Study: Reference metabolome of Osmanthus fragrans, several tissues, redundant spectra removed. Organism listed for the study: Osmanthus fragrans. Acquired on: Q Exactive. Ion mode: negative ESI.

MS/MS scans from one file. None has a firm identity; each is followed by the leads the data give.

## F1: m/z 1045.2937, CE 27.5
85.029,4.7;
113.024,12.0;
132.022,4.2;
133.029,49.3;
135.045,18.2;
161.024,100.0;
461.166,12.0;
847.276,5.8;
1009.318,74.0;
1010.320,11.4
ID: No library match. No confident formula. Mass differences fit HCl to 1009.318. By mass alone: 113.024 C5H5O3-.

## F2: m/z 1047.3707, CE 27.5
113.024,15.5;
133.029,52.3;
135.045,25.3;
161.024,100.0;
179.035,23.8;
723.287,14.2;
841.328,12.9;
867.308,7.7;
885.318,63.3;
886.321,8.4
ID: Tentative composition C50H63O24-.
Peak assignments: 867.308: C44H51O18- | 841.328: C43H53O17- | 723.287: C35H47O16- | 179.035: C9H7O4- | 161.024: C9H5O3- | 135.045: C8H7O2- | 133.029: C8H5O2- | 113.024: C5H5O3-

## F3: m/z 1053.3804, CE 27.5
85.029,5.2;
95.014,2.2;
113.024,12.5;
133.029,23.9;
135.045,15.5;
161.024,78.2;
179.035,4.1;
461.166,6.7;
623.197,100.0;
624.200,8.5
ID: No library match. No confident formula. By mass alone: 113.024 C5H5O3-, 85.029 C4H5O2-.

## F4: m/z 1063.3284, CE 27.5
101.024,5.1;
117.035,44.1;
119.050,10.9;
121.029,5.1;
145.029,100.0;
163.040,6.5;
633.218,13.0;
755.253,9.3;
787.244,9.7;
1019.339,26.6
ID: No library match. No confident formula. Mass differences fit CO2 to 1019.339. By mass alone: 121.029 C7H5O2-, 119.050 C8H7O-, 117.035 C8H5O-, 101.024 C4H5O3-.

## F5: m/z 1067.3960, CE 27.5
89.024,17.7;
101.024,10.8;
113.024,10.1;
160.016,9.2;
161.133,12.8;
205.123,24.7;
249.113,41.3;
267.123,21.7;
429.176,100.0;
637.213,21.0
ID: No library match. No confident formula. By mass alone: 161.133 C12H17-, 113.024 C5H5O3-, 101.024 C4H5O3-, 89.024 C3H5O3-. Often a marker: 89.024 (lactate); isomers are possible.

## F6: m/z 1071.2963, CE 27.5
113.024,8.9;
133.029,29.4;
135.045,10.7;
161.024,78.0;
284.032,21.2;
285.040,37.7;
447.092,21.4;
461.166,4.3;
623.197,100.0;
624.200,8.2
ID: Tentative composition C50H55O26-.

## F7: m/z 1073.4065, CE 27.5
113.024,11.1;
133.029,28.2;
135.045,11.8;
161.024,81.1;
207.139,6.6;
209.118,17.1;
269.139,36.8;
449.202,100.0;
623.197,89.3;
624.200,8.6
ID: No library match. No confident formula. By mass alone: 113.024 C5H5O3-.

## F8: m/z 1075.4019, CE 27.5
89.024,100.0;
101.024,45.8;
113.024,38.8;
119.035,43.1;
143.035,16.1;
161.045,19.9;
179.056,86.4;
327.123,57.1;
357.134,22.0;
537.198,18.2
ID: Tentative composition C52H67O24-.
Peak assignments: 179.056: C6H11O6- | 161.045: C6H9O5- | 143.035: C6H7O4- | 119.035: C4H7O4- | 113.024: C5H5O3- | 101.024: C4H5O3- | 89.024: C3H5O3-

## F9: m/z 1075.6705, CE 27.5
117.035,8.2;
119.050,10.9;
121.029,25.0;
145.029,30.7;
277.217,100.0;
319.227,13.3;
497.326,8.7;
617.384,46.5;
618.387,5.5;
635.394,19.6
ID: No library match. No confident formula. By mass alone: 121.029 C7H5O2-, 119.050 C8H7O-.

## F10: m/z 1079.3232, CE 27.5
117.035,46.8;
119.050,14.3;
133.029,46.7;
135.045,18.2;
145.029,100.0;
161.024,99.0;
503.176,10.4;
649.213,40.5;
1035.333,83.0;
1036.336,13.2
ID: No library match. No confident formula. Mass differences fit CO2 to 1035.333. By mass alone: 119.050 C8H7O-, 117.035 C8H5O-.

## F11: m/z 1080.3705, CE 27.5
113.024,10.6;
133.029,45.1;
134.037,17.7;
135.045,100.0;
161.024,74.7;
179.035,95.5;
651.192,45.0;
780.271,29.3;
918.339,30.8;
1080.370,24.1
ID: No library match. No confident formula. By mass alone: 113.024 C5H5O3-.

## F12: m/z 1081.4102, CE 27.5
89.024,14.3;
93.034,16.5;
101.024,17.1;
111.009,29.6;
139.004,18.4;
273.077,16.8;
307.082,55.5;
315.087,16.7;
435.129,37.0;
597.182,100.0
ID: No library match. No confident formula. By mass alone: 111.009 C5H3O3-, 101.024 C4H5O3-, 93.034 C6H5O-, 89.024 C3H5O3-. Often a marker: 93.034 (phenolate); isomers are possible.

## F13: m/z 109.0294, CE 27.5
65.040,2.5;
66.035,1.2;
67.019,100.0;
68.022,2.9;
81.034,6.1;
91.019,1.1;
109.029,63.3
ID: [M-H]- of C6H6O2; best candidate, uncertain: Resorcinol, Oc1cccc(O)c1.
Peak assignments: 109.029: C6H5O2- (precursor) | 81.034: C5H5O- | 67.019: C4H3O-
Possible structures for C6H6O2 [M-H]- (probability): Resorcinol, Oc1cccc(O)c1 0.68 | (5-methylidenefuran-2-ylidene)methanolate, C=c1ccc(=CO)o1 0.09 | 5-ethenylfuran-2-ol, C=Cc1ccc(O)o1 0.04 | 1-(furan-2-yl)ethenol, C=C(O)c1ccco1 0.04 | not listed 0.15

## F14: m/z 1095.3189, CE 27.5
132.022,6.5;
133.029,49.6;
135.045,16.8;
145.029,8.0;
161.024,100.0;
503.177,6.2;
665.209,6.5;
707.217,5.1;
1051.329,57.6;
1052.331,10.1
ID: Tentative composition C49H59O28-.
Peak assignments: 665.209: C31H37O16- | 503.177: C22H31O13- | 161.024: C9H5O3- | 145.029: C9H5O2- | 135.045: C8H7O2- | 133.029: C8H5O2-

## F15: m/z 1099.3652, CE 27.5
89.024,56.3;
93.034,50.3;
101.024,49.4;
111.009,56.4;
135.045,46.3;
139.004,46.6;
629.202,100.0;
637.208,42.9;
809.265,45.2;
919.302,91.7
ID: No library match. No confident formula. Mass differences fit C6H12O6 to 919.302. By mass alone: 111.009 C5H3O3-, 101.024 C4H5O3-, 93.034 C6H5O-, 89.024 C3H5O3-. Often a marker: 93.034 (phenolate), 89.024 (lactate); isomers are possible.

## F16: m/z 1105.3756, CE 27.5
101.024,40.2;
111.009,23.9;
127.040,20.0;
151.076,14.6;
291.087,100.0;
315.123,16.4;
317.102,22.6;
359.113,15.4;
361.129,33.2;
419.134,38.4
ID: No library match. No confident formula. By mass alone: 127.040 C6H7O3-, 111.009 C5H3O3-, 101.024 C4H5O3-.

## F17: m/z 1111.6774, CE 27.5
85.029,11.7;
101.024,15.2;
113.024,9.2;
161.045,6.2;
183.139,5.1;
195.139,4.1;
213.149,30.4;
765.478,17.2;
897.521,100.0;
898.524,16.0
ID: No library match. No confident formula. By mass alone: 113.024 C5H5O3-, 101.024 C4H5O3-, 85.029 C4H5O2-.

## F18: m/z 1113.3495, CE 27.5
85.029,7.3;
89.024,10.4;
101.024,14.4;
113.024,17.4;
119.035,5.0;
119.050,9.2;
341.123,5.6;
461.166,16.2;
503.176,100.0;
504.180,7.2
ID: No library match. No confident formula. By mass alone: 119.050 C8H7O-, 113.024 C5H5O3-, 101.024 C4H5O3-, 89.024 C3H5O3-, 85.029 C4H5O2-. Often a marker: 113.024 (hexuronic acid or hexose fragment); isomers are possible.

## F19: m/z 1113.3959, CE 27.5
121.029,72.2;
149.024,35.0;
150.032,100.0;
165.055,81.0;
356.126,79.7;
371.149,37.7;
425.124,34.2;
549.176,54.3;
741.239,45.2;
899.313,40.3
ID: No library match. No confident formula. By mass alone: 121.029 C7H5O2-.

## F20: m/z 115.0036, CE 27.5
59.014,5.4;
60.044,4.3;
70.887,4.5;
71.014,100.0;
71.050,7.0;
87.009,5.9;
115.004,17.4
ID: [M-H]- of C4H4O4, probably Fumaric acid, O=C(O)C=CC(=O)O.
Peak assignments: 115.004: C4H3O4- (precursor) | 87.009: C3H3O3- | 71.014: C3H3O2- | 59.014: C2H3O2- acetate or sugar cross-ring ion
Possible structures for C4H4O4 [M-H]- (probability): Fumaric acid, O=C(O)C=CC(=O)O 0.81 | not listed 0.19

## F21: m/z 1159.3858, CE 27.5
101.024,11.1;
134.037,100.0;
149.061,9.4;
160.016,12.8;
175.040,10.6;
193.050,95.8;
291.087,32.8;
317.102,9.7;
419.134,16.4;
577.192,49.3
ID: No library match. No confident formula. By mass alone: 101.024 C4H5O3-.

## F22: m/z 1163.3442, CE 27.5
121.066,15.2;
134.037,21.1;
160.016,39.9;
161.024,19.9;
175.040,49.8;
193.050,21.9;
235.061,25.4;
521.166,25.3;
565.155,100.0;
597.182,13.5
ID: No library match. No confident formula. By mass alone: 121.066 C8H9O-.

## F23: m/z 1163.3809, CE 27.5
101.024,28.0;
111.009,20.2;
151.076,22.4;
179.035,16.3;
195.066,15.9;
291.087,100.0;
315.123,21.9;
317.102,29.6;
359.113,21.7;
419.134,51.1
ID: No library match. No confident formula. By mass alone: 111.009 C5H3O3-, 101.024 C4H5O3-.

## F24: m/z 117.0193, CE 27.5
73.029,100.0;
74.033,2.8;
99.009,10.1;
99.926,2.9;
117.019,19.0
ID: [M-H]- of C4H6O4, probably Succinic acid, O=C(O)CCC(=O)O.
Peak assignments: 117.019: C4H5O4- (precursor) | 99.009: C4H3O3- | 73.029: C3H5O2-
Possible structures for C4H6O4 [M-H]- (probability): Succinic acid, O=C(O)CCC(=O)O 0.73 | not listed 0.27

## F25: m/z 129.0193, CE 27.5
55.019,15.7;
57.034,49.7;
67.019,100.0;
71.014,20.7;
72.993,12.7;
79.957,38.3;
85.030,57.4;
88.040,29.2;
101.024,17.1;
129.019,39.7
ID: Tentative composition C5H5O4-. This spectrum alone may not be enough to confirm it.
Peak assignments: 129.019: C5H5O4- (precursor) | 101.024: C4H5O3- | 85.030: C4H5O2- | 72.993: C2HO3- | 71.014: C3H3O2- | 67.019: C4H3O- | 57.034: C3H5O- | 55.019: C3H3O-

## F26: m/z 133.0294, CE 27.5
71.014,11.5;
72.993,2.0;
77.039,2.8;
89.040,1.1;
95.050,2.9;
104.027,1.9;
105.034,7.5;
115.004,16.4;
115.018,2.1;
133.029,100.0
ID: Likely formula C8H6O2 ([M-H]-, ion C8H5O2-).

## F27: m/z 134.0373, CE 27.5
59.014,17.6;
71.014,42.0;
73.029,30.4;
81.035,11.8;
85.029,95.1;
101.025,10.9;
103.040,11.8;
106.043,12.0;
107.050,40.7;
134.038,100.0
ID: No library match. No confident formula. Mass differences fit CO to 106.043. By mass alone: 81.035 C5H5O-.

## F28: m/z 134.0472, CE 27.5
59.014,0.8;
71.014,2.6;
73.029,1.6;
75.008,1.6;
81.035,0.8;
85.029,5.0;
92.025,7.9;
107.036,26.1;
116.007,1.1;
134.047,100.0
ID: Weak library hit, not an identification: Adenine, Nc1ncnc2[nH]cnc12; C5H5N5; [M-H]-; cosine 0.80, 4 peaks. Formula candidates: C5H4N5- (score 0.82, explains 39%). Assuming C5H4N5-: fragments: 107.036 C4H3N4-, 92.025 C4H2N3-. Mass differences fit HCN to 107.036.

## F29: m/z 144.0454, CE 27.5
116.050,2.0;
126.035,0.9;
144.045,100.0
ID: Likely formula C9H7NO ([M-H]-, ion C9H6NO-).
Peak assignments: 144.045: C9H6NO- (precursor) | 116.050: C8H6N-
Possible structures for C9H7NO [M-H]- (probability): Indole-3-carboxaldehyde, O=Cc1c[nH]c2ccccc12 0.16 | Benzoylacetonitrile, N#CCC(=O)c1ccccc1 0.08 | not listed 0.76

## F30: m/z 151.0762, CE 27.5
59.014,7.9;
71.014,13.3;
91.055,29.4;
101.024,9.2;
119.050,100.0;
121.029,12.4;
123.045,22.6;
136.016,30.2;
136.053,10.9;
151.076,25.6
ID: Tentative composition C9H11O2-.
Peak assignments: 151.076: C9H11O2- (precursor) | 136.053: C8H8O2-• | 123.045: C7H7O2- | 121.029: C7H5O2- | 119.050: C8H7O- | 91.055: C7H7- | 71.014: C3H3O2- | 59.014: C2H3O2-

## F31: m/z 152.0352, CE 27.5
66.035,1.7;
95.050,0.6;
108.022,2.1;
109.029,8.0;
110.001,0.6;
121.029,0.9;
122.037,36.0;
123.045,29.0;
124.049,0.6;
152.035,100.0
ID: The ion is C7H6NO3-.

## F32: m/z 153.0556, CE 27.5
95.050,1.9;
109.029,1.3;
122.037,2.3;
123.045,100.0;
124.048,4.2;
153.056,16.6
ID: [M-H]- of C8H10O3; best candidate, uncertain: Hydroxytyrosol, OCCc1ccc(O)c(O)c1.
Peak assignments: 153.056: C8H9O3- (precursor) | 123.045: C7H7O2-
Possible structures for C8H10O3 [M-H]- (probability): Hydroxytyrosol, OCCc1ccc(O)c(O)c1 0.68 | 5-hydroxy-2-oxabicyclo[3.3.1]non-7-en-6-one, O=C1C=CC2CC1(O)CCO2 0.06 | 4-hydroxy-4-(2-hydroxyethyl)cyclohexa-2,5-dien-1-one, O=C1C=CC(O)(CCO)C=C1 0.04 | not listed 0.22

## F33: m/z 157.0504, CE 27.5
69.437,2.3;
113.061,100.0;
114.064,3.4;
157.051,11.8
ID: Likely formula C7H10O4 ([M-H]-, ion C7H9O4-).
Peak assignments: 157.051: C7H9O4- (precursor) | 113.061: C6H9O2-
Possible structures for C7H10O4 [M-H]- (probability): 2-ethylpent-2-enedioic acid, CCC(=CCC(=O)O)C(=O)O 0.08 | hept-2-enedioic acid, O=C(O)C=CCCCC(=O)O 0.06 | not listed 0.86

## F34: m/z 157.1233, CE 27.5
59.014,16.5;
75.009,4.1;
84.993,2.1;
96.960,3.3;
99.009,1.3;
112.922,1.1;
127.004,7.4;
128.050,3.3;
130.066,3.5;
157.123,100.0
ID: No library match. No confident formula. By mass alone: 59.014 C2H3O2-.
